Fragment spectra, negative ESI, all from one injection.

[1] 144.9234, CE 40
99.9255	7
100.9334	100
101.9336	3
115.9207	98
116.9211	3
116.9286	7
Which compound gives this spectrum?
Likely inorganic or metal-containing ion. Eluted at 13.4 min.

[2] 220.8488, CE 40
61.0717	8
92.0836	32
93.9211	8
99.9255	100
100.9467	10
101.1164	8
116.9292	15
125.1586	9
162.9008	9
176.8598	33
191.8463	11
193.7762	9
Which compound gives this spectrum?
Likely inorganic or metal-containing ion. Eluted at 13.5 min.

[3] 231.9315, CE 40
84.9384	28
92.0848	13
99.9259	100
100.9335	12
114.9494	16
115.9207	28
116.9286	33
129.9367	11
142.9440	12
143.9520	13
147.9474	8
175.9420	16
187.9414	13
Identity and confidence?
Likely inorganic or metal-containing ion. Eluted at 13.5 min.

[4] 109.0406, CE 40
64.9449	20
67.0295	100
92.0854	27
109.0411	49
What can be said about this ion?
Ion C5H5N2O-, likely [M-H]- of C5H6N2O; structure open. Eluted at 13.5 min.
Fragment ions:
- 67.0295 C3H3N2- (loss of C2H2O)
- 109.0411 C5H5N2O- precursor

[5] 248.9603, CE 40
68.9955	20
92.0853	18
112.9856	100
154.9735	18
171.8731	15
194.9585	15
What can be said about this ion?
Likely inorganic or metal-containing ion. Eluted at 13.4 min.

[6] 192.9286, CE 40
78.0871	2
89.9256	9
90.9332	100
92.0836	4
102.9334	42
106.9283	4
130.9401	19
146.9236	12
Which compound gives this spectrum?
Likely inorganic or metal-containing ion. Eluted at 13.6 min.

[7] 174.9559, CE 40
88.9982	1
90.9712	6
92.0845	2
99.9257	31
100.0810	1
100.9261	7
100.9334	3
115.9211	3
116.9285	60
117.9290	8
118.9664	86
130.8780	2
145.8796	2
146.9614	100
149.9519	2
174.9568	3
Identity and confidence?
Likely inorganic or metal-containing ion. Eluted at 13.4 min.

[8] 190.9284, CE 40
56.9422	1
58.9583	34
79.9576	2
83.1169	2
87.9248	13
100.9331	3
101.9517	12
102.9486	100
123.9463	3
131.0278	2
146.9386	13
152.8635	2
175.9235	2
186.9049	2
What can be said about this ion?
Likely inorganic or metal-containing ion. Eluted at 13.4 min.

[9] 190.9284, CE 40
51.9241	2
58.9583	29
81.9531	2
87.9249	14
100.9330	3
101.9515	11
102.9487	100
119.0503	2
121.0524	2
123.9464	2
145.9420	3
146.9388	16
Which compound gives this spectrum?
Likely inorganic or metal-containing ion. Eluted at 13.6 min.

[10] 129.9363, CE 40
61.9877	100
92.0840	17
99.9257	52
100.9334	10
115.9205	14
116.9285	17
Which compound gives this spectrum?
Likely inorganic or metal-containing ion. Eluted at 13.5 min.

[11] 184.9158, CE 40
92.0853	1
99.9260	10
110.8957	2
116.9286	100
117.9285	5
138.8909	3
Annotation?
Likely inorganic or metal-containing ion. Eluted at 13.4 min.

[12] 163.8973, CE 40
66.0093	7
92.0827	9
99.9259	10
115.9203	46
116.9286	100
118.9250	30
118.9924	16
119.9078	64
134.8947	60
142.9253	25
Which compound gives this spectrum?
Likely inorganic or metal-containing ion. Eluted at 13.6 min.

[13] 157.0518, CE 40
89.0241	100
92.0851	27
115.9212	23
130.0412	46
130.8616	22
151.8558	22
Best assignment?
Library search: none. No confident formula. Neutral losses: HCN to 130.0412. Eluted at 13.6 min.

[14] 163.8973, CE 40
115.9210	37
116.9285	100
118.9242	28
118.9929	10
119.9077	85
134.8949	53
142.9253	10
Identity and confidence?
Likely inorganic or metal-containing ion. Eluted at 13.4 min.

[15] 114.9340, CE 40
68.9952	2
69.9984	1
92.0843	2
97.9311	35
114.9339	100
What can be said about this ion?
Likely inorganic or metal-containing ion. Eluted at 13.6 min.

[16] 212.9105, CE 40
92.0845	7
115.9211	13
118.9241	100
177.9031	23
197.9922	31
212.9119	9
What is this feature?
Likely inorganic or metal-containing ion. The spectrum may be mixed. Eluted at 13.4 min.

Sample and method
Source: Canis lupus familiaris
MS platform: Thermo Q Exactive Orbitrap
Material: serum
Sample: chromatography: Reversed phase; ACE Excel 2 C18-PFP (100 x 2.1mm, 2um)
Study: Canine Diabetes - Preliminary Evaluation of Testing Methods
